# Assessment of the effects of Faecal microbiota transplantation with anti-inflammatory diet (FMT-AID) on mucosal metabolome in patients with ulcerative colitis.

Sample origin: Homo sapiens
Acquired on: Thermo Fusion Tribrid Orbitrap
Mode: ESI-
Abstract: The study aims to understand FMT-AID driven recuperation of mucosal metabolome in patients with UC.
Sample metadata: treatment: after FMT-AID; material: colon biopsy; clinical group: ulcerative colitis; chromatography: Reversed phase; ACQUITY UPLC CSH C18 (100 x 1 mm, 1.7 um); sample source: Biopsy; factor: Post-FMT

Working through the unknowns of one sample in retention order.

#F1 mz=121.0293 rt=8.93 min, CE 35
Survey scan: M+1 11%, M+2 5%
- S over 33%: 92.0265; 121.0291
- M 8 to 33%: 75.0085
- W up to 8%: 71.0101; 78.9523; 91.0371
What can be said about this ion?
Tentative composition C7H5O2-. Estimated probability 0.54.
Assigned peaks: 92.0265: C6H4O-•; 121.0291: C7H5O2- precursor
Candidates for C7H6O2 [M-H]-, with the chance of each: 36% 4-hydroxybenzaldehyde, O=Cc1ccc(O)cc1; 64% not listed

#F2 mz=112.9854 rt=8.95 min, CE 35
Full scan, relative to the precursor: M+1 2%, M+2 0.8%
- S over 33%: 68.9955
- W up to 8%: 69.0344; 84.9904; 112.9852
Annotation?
Likely Trifluoroacetic acid, O=C(O)C(F)(F)F (C2HF3O2, [M-H]-). Class: Carboxylic acids and derivatives. Estimated probability 0.81.
Assigned peaks: 68.9955: CF3- loss of CO2; 84.9904: CF3O- loss of CO; 112.9852: C2F3O2- precursor
Candidates for C2HF3O2 [M-H]-, with the chance of each: 81% Trifluoroacetic acid, O=C(O)C(F)(F)F; 19% not listed

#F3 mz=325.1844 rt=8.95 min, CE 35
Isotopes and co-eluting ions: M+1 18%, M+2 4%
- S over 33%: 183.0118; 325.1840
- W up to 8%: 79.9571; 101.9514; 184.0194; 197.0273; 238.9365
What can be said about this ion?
[M-H]- of C18H30O3S; a weak lead is 4-dodecan-6-ylbenzenesulfonic acid, CCCCCCC(CCCCC)c1ccc(S(=O)(=O)O)cc1 or something close to it. Class: Benzene and substituted derivatives. Estimated probability 0.52.
Assigned peaks: 183.0118: C8H7O3S-; 184.0194: C8H8O3S-•; 197.0273: C9H9O3S-; 325.1840: C18H29O3S- precursor
Candidates for C18H30O3S [M-H]-, with the chance of each: 30% 4-dodecan-3-ylbenzenesulfonic acid, CCCCCCCCCC(CC)c1ccc(S(=O)(=O)O)cc1; 9% 4-dodecan-2-ylbenzenesulfonic acid, CCCCCCCCCCC(C)c1ccc(S(=O)(=O)O)cc1; 3% 4-dodecan-6-ylbenzenesulfonic acid, CCCCCCC(CCCCC)c1ccc(S(=O)(=O)O)cc1; 3% 4-(4,6,8-trimethylnonan-3-yl)benzenesulfonic acid, CCC(c1ccc(S(=O)(=O)O)cc1)C(C)CC(C)CC(C)C; 55% not listed

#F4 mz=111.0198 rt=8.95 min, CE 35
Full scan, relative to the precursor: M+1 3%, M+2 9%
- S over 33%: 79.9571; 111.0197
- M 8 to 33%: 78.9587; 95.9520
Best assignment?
Likely inorganic or metal-containing ion. Estimated probability 0.80.

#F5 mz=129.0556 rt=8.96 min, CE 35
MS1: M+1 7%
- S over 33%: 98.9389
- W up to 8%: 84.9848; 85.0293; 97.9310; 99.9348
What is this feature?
Tentative composition C6H9O3-. This scan alone may not settle the call. Much of the strong signal is not assigned to this ion.

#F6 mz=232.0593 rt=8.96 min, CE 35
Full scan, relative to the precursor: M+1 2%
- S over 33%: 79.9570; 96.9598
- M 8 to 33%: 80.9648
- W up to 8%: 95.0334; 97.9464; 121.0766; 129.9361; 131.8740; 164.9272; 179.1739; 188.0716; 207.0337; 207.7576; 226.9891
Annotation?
Likely inorganic or metal-containing ion. Estimated probability 0.80.

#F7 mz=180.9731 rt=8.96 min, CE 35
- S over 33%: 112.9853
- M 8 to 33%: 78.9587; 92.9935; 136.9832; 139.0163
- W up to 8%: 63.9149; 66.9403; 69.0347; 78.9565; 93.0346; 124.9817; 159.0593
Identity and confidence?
Likely Trifluoroacetic acid, O=C(O)C(F)(F)F (C2HF3O2, [M-H+HCOONa]-). Another ion of the same compound would help confirm this. Estimated probability 0.73. The spectrum may be mixed.
Assigned peaks: 112.9853: C2F3O2- loss of CHNaO2; 136.9832: C2HF3NaO2- loss of CO2

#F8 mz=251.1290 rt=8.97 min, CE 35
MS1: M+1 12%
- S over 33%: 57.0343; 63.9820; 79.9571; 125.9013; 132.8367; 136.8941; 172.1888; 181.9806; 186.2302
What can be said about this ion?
Composition C14H19O4-; not identified further. This scan alone may not settle the call. Much of the strong signal is not assigned to this ion.

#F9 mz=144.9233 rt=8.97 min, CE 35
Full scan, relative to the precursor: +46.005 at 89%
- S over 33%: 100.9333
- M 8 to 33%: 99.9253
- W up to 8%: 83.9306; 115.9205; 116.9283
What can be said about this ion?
Likely inorganic or metal-containing ion. Estimated probability 0.80.

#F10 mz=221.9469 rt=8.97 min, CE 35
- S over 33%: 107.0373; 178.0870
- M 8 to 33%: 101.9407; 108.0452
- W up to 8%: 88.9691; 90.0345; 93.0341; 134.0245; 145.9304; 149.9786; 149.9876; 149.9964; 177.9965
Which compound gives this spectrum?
Likely inorganic or metal-containing ion. This scan alone may not settle the call. Estimated probability 0.78. The spectrum may be mixed.

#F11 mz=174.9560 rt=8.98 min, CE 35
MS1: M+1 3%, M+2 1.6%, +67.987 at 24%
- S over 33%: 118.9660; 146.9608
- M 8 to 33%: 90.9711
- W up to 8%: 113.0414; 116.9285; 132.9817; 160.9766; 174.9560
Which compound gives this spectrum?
Likely calcium adduct ion: CaC3H3O6-. Estimated probability 0.89.

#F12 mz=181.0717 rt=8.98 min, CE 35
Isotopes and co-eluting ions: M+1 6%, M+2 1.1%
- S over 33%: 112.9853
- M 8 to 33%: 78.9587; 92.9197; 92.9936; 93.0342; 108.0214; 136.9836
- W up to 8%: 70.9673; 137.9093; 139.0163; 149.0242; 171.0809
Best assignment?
Tentative composition C6H13O6-. Much of the strong signal is not assigned to this ion.

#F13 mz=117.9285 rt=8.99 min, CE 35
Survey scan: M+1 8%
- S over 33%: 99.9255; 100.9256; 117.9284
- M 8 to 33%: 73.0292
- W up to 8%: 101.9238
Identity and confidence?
Likely inorganic or metal-containing ion. Estimated probability 0.80.

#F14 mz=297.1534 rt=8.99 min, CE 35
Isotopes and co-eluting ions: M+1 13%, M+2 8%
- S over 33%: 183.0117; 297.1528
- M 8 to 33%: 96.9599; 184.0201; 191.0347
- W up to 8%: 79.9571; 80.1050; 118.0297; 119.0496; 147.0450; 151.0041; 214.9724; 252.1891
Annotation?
[M-H]- of C16H26O3S; a weak lead is 4-decan-3-ylbenzenesulfonic acid, CCCCCCCC(CC)c1ccc(S(=O)(=O)O)cc1 or something close to it. Class: Benzene and substituted derivatives. Estimated probability 0.50.
Assigned peaks: 119.0496: C8H7O-; 147.0450: C9H7O2-; 183.0117: C8H7O3S-; 184.0201: C8H8O3S-•; 297.1528: C16H25O3S- precursor

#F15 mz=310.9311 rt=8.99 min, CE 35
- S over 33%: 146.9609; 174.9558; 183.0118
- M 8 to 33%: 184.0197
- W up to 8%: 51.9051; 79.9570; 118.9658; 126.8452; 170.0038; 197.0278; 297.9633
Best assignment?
Likely inorganic or metal-containing ion. Estimated probability 0.80. The spectrum may be mixed.

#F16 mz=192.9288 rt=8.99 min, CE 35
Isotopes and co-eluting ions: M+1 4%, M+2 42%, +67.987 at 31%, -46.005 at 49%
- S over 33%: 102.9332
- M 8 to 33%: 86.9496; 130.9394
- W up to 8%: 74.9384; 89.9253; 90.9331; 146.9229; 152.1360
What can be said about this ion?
Likely inorganic or metal-containing ion. Estimated probability 0.80.

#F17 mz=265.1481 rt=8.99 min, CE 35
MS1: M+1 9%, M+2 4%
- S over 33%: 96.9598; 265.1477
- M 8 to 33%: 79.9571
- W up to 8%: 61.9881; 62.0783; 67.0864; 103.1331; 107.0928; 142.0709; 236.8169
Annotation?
[M-H]- of C12H26O4S; probably Dodecyl sulfate, CCCCCCCCCCCCOS(=O)(=O)O or a near isomer. Class: Organic sulfuric acids and derivatives. Estimated probability 0.72.
Assigned peaks: 96.9598: HO4S-; 265.1477: C12H25O4S- precursor
Candidates for C12H26O4S [M-H]-, with the chance of each: 72% Dodecyl sulfate, CCCCCCCCCCCCOS(=O)(=O)O; 28% not listed

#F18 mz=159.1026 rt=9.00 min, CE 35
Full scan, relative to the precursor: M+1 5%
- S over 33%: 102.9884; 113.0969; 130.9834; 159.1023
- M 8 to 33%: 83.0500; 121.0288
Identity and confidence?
Tentative composition C8H15O3-. Estimated probability 0.80.
Assigned peaks: 83.0500: C5H7O- loss of C3H8O2; 113.0969: C7H13O- loss of CH2O2; 159.1023: C8H15O3- precursor

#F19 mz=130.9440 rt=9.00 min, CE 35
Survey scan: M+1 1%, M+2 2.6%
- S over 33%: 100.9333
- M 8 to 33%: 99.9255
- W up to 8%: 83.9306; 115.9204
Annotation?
Likely inorganic or metal-containing ion. Estimated probability 0.80.

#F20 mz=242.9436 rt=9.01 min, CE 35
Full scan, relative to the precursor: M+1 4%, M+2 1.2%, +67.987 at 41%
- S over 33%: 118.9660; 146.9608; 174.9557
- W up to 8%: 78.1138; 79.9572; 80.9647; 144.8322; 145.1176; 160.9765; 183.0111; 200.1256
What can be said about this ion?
Likely inorganic or metal-containing ion. This scan alone may not settle the call. Estimated probability 0.78.

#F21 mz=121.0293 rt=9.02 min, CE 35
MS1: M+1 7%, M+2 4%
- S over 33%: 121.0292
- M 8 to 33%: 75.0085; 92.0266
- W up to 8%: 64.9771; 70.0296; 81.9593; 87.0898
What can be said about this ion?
Composition C7H5O2-; not identified further. This scan alone may not settle the call.

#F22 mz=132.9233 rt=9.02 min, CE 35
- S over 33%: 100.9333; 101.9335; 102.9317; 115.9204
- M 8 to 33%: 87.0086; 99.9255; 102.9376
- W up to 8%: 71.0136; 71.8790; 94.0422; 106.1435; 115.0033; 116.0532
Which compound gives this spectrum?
Likely inorganic or metal-containing ion. Estimated probability 0.80.

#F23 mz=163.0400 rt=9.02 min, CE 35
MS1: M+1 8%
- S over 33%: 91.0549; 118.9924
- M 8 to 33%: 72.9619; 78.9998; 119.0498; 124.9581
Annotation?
C9H7O3-; most likely C9H8O3 as [M-H]-. No structure assigned. This scan alone may not settle the call. Estimated probability 0.91.
Assigned peaks: 91.0549: C7H7- loss of C2O3; 119.0498: C8H7O- loss of CO2
Candidates for C9H8O3 [M-H]-, with the chance of each: 32% Phenylpyruvic acid, O=C(O)C(=O)Cc1ccccc1; 68% not listed

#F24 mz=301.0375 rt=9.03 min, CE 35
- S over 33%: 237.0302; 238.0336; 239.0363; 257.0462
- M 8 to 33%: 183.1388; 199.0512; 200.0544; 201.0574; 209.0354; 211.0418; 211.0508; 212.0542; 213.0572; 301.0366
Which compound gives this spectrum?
Tentative composition C14H7N2O6-. What was isolated is the M+2 isotope of that ion. The spectrum may be mixed.

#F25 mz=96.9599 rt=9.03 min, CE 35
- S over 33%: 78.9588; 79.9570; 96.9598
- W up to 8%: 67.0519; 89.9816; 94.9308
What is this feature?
Likely inorganic or metal-containing ion. Estimated probability 0.65.

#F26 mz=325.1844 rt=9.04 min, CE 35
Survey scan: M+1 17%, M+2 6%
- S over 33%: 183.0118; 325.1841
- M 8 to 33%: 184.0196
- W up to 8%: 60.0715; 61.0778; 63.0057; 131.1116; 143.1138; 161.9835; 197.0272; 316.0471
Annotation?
[M-H]- of C18H30O3S; a weak lead is 4-dodecan-6-ylbenzenesulfonic acid, CCCCCCC(CCCCC)c1ccc(S(=O)(=O)O)cc1 or something close to it. Estimated probability 0.51.
Assigned peaks: 183.0118: C8H7O3S-; 184.0196: C8H8O3S-•; 197.0272: C9H9O3S-; 325.1841: C18H29O3S- precursor
Candidates for C18H30O3S [M-H]-, with the chance of each: 30% 4-dodecan-3-ylbenzenesulfonic acid, CCCCCCCCCC(CC)c1ccc(S(=O)(=O)O)cc1; 9% 4-dodecan-2-ylbenzenesulfonic acid, CCCCCCCCCCC(C)c1ccc(S(=O)(=O)O)cc1; 3% 4-dodecan-6-ylbenzenesulfonic acid, CCCCCCC(CCCCC)c1ccc(S(=O)(=O)O)cc1; 3% 4-(4,6,8-trimethylnonan-3-yl)benzenesulfonic acid, CCC(c1ccc(S(=O)(=O)O)cc1)C(C)CC(C)CC(C)C; 55% not listed

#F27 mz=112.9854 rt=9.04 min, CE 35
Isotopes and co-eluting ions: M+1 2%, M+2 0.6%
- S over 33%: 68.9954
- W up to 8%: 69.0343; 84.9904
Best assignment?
Likely Trifluoroacetic acid, O=C(O)C(F)(F)F (C2HF3O2, [M-H]-). Class: Carboxylic acids and derivatives. Estimated probability 0.81.
Assigned peaks: 68.9954: CF3- loss of CO2; 84.9904: CF3O- loss of CO
Candidates for C2HF3O2 [M-H]-, with the chance of each: 81% Trifluoroacetic acid, O=C(O)C(F)(F)F; 19% not listed

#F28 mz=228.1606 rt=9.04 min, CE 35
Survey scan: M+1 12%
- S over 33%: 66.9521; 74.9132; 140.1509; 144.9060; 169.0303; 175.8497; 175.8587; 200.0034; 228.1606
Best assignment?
Tentative composition C12H22NO3-. This scan alone may not settle the call. Much of the strong signal is not assigned to this ion.

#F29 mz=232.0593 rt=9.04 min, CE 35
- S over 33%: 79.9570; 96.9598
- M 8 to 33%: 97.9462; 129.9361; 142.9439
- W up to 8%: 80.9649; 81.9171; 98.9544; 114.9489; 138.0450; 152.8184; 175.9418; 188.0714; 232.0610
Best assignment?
Likely inorganic or metal-containing ion. Estimated probability 0.80.
